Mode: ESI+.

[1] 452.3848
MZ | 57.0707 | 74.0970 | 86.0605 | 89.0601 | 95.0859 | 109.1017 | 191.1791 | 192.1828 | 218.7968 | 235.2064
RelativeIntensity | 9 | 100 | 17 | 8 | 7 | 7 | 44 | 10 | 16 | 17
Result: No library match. No confident formula. By mass alone: 109.1017 C8H13+, 95.0859 C7H11+, 89.0601 C4H9O2+, 86.0605 C4H8NO+, 74.0970 C4H12N+. Elutes at 448 s.

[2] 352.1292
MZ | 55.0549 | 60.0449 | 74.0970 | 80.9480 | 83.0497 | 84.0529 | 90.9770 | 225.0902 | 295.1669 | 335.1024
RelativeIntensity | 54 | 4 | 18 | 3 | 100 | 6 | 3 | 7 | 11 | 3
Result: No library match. No confident formula. By mass alone: 83.0497 C5H7O+, 74.0970 C4H12N+. Elutes at 454 s.

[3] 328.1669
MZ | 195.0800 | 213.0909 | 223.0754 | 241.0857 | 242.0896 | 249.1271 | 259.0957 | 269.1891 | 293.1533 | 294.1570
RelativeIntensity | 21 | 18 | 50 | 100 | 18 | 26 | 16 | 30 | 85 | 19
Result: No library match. No confident formula. Elutes at 446 s.

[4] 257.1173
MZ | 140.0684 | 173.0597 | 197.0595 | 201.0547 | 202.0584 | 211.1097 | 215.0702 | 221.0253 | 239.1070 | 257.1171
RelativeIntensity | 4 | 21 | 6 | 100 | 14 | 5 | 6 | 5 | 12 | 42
ann | - | C11H9O2+ (C5H8O lost) | C13H9O2+ (C3H8O lost) | C12H9O3+ (C4H8 lost) | - | - | C13H11O3+ (C3H6 lost) | - | C16H15O2+ (H2O lost) | C16H17O3+ (precursor)
Result: C16H17O3+; most likely C16H16O3 as [M+H]+. No structure assigned. Elutes at 450 s.
Candidates for C16H16O3 [M+H]+, with the chance of each: 2,2,9-trimethyl-3,4-dihydrobenzo[h]chromene-5,6-dione, Cc1ccc2c(c1)C1=C(CCC(C)(C)O1)C(=O)C2=O (14%); 2,2,8-trimethyl-3,4-dihydrobenzo[h]chromene-5,6-dione, Cc1ccc2c(c1)C(=O)C(=O)C1=C2OC(C)(C)CC1 (9%); COC1=C(CC=C(C)C)C(=O)c2ccccc2C1=O (7%); 3-methoxy-4-(3-methylbut-2-enyl)naphthalene-1,2-dione, COC1=C(CC=C(C)C)c2ccccc2C(=O)C1=O (6%); something else (64%)

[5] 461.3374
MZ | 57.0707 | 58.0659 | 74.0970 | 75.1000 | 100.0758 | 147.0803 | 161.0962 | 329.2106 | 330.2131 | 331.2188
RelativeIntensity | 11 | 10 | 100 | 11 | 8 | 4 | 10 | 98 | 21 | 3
ann | C4H9+ | C3H8N+ | C4H12N+ | - | C5H10NO+ | - | C11H13O+ | - | - | -
Result: Tentative composition C27H45N2O4+. Elutes at 456 s.

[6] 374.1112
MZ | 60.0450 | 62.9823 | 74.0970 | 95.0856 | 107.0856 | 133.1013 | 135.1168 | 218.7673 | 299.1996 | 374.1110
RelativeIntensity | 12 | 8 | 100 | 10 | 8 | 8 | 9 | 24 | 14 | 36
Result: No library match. Ranked ion formulas (unconfirmed): C20H25BrNO+, score 0.28. By mass alone: 135.1168 C10H15+, 107.0856 C8H11+, 95.0856 C7H11+, 74.0970 C4H12N+, 60.0450 C2H6NO+. Elutes at 455 s.

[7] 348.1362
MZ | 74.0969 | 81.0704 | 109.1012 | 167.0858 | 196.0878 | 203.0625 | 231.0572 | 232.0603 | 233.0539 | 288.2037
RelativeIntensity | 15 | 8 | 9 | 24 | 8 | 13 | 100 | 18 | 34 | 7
ann | C4H12N+ | C6H9+ | C8H13+ | C13H11+ | - | C13H12Cl+ | C14H12ClO+ | - | - | -
Result: Tentative composition C19H23ClNO3+. Elutes at 451 s.

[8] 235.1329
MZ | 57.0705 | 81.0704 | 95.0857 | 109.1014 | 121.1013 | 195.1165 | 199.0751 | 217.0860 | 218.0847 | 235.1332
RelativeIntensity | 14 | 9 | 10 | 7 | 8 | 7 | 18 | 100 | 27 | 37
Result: Tentative composition C14H19O3+. Much of the strong signal is not assigned to this ion. Elutes at 452 s.

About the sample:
Source given for the study: environmental samples
MS platform: Q Exactive HF
Preparation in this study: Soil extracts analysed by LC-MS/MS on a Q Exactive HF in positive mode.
Setting: forest
Method: positive mode LC-MS/MS, Q Exactive HF
Material: forest soil
Dataset: Tuebingen Forest Soil Meta-Metabolome
